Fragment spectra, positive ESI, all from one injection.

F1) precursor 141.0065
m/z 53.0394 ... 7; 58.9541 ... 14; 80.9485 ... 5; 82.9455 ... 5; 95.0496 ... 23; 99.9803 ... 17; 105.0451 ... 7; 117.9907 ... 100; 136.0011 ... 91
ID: Likely magnesium adduct ion: MgC4H6N2Cl+. (p = 0.69) The spectrum may be mixed. tR 0.8 min. CE 20.

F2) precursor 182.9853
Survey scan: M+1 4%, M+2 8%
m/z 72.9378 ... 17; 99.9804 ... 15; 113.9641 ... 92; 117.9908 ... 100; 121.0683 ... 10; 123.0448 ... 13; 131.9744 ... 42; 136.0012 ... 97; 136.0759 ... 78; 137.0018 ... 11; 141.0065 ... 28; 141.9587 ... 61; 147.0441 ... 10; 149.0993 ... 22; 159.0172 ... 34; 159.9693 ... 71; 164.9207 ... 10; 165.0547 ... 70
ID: Likely iron adduct ion: FeC5H7N2O2+. This scan alone may not settle the call. (p = 0.76). tR 1.0 min. CE 20.

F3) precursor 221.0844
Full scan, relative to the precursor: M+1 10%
m/z 90.9773 ... 6; 99.0446 ... 38 C5H7O2+; 117.0550 ... 30 C5H9O3+; 159.0653 ... 100 C7H11O4+; 179.0166 ... 18; 179.9812 ... 22; 197.0272 ... 22; 197.9919 ... 34; 202.9976 ... 6; 221.0845 ... 7 precursor
ID: Ion formula probably C9H17O4S+. This spectrum alone may not be enough to confirm it. (p = 0.81). tR 0.9 min. CE 20.
Possible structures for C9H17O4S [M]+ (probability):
  CC(=O)OC(CC[S+](C)C)CC(=O)O (in silico): 0.06
  CC(=O)OCC(C[S+](C)C)OC(C)=O (in silico): 0.03
  COC(=O)CC(C[S+](C)C)OC(C)=O (in silico): 0.03
  other: 0.88

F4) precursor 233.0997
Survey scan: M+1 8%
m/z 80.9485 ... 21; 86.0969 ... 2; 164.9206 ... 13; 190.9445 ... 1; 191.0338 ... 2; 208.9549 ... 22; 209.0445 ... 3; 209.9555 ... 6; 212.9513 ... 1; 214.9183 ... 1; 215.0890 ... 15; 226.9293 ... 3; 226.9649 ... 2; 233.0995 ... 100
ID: Ion formula probably C8H18NaO6+. tR 0.9 min. CE 20.

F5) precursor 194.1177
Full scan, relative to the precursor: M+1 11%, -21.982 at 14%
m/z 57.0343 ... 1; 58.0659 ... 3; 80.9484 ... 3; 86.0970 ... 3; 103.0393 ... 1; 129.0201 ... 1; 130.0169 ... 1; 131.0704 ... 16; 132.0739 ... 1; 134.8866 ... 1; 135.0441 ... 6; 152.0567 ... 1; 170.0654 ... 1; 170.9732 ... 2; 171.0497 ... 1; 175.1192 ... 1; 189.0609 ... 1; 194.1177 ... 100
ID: Ion formula probably C11H16NO2+. tR 0.9 min. CE 20.

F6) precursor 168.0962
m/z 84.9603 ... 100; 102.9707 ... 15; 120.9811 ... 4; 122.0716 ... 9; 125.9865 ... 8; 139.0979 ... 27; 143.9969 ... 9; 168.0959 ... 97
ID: No annotation. The spectrum may be mixed. tR 0.8 min. CE 20.

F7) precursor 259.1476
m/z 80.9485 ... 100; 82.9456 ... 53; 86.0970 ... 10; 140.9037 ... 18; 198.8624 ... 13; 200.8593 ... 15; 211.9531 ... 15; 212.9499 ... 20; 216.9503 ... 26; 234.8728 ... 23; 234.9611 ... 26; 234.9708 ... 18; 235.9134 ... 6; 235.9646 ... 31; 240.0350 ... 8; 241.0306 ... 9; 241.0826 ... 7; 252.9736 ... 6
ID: Unknown. tR 1.0 min. CE 20.

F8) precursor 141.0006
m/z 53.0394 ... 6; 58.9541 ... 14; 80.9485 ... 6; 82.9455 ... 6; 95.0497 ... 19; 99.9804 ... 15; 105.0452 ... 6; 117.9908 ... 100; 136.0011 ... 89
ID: The ion is C6H5O2S+. Some main peaks are unassigned, so the spectrum may be mixed. The spectrum may be mixed. tR 0.8 min. CE 20.

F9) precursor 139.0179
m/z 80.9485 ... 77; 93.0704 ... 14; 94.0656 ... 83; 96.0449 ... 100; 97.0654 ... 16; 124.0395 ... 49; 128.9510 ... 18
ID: Unknown. The spectrum may be mixed. tR 0.9 min. CE 20.

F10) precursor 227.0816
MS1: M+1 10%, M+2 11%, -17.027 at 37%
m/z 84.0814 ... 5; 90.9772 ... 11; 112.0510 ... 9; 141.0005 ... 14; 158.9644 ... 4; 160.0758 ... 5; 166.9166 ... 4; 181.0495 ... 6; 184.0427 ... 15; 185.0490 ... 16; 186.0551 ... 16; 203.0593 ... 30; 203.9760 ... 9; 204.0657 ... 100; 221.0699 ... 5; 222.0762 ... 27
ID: No confident match or formula. tR 0.9 min. CE 20.

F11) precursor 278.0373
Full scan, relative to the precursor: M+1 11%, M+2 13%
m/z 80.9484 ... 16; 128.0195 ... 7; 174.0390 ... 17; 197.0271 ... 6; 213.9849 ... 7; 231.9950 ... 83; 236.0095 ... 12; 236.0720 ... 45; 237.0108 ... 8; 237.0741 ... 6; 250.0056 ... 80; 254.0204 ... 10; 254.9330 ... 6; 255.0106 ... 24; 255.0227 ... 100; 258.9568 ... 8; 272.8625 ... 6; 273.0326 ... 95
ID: Precursor loses C2H4 to 250.0056, C2H6O to 231.9950. tR 0.9 min. CE 20.

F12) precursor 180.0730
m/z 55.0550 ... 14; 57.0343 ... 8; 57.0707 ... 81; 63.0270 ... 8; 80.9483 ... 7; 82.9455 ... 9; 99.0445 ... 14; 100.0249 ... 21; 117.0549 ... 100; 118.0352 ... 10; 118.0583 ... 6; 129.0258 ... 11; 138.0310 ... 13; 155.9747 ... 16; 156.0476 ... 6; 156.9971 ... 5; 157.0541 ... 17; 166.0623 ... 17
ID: Reads as multiply charged ion. This ion alone may not settle the call. (p = 0.90). tR 0.9 min. CE 20.

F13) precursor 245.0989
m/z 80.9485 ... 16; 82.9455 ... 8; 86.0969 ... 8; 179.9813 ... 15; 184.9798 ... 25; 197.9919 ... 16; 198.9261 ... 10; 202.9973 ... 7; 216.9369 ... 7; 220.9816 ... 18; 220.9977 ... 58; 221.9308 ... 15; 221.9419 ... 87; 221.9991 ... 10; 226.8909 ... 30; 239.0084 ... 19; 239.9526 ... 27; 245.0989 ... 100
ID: Unknown. The spectrum may be mixed. tR 0.9 min. CE 20.

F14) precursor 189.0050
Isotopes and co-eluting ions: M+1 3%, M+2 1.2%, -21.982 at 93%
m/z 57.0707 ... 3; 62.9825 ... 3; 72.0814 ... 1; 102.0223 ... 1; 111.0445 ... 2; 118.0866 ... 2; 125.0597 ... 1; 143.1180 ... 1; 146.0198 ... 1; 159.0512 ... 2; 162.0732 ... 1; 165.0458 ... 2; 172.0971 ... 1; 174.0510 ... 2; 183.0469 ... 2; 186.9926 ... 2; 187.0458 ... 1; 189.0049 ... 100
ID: No confident match or formula. tR 0.9 min. CE 20.

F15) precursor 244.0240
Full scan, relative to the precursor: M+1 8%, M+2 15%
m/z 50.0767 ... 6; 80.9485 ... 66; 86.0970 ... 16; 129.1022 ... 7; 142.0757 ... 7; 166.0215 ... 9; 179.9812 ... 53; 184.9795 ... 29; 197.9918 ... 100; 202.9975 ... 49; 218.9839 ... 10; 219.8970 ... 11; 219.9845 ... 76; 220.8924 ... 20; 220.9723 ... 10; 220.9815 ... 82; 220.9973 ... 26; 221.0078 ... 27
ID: Not annotated. tR 0.9 min. CE 20.

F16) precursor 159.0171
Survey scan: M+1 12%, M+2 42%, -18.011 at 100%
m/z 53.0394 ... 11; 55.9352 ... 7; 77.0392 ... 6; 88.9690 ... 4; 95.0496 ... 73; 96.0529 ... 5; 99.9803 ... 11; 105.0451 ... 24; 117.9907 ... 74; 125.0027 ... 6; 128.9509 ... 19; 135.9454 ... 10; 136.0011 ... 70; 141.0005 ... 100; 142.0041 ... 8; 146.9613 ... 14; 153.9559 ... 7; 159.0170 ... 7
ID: No annotation. tR 0.9 min. CE 20.

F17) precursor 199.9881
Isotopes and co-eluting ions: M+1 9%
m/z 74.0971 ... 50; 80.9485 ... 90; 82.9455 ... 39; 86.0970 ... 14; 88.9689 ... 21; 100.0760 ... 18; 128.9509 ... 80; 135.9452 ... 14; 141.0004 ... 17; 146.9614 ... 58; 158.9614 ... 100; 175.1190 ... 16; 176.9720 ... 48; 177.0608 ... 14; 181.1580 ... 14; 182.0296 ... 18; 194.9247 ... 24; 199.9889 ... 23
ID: Not annotated. tR 0.9 min. CE 20.

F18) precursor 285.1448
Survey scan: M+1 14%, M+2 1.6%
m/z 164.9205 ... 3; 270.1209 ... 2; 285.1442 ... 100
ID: The ion is C13H21N2O5+. This scan alone may not settle the call. tR 0.9 min. CE 20.

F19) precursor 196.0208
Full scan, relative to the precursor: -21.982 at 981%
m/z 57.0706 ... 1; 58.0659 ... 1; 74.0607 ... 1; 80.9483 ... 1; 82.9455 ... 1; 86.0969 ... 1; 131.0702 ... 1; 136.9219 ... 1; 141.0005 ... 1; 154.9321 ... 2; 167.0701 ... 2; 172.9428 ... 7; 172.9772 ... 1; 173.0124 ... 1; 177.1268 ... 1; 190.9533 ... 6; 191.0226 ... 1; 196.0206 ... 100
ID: No confident match or formula. tR 0.9 min. CE 20.

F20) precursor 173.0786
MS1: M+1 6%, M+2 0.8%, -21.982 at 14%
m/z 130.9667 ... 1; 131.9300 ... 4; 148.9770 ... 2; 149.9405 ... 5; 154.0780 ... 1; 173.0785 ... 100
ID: Reads as inorganic or metal-containing ion. (p = 0.80). tR 0.9 min. CE 20.

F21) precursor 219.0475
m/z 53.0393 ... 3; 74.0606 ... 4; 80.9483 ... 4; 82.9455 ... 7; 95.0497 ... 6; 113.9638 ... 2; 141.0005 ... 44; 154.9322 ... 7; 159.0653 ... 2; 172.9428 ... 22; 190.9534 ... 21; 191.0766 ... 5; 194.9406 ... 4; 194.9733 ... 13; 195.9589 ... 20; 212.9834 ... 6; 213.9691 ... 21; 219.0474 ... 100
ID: [M+H]+ of C12H10O2S: Diphenylsulfone, O=S(=O)(c1ccccc1)c1ccccc1. The spectrum may be mixed. tR 0.9 min. CE 20.

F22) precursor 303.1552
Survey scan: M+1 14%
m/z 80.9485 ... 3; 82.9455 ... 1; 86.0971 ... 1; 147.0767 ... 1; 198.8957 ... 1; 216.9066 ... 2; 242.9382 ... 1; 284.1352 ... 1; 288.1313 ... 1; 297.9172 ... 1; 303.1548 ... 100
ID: The ion is C13H23N2O6+. This scan alone may not settle the call. tR 0.9 min. CE 20.

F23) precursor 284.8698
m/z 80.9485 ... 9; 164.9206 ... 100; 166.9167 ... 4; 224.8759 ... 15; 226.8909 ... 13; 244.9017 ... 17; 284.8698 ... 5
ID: Reads as inorganic or metal-containing ion. (p = 0.80) The spectrum may be mixed. tR 0.8 min. CE 20.

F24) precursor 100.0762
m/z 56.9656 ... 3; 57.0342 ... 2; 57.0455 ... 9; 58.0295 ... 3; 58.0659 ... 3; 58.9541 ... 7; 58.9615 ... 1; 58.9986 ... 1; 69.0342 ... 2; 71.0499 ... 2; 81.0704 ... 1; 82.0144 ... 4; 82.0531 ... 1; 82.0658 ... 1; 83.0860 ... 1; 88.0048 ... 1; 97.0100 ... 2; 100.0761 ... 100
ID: Precursor loses C2H2O to 58.0659, C3H6 to 58.0295. The spectrum may be mixed. tR 0.8 min. CE 20.

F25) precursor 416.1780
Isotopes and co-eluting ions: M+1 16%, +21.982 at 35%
m/z 196.0829 ... 4; 218.0530 ... 4 C5H8N5O5+; 240.1091 ... 100
ID: Ion C16H26N5O8+, likely [M+H]+ of C16H25N5O8; structure open. Class: Pteridines and derivatives. This scan alone may not settle the call. (p = 0.89). tR 0.9 min. CE 20.

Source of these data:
MS platform: Thermo Q Exactive HF hybrid Orbitrap
Run type: pooled QC
Sample metadata: material: Phytoplankton
Title: Kīlauea lava fuels phytoplankton bloom in the North Pacific Ocean - study of particulate metabolites
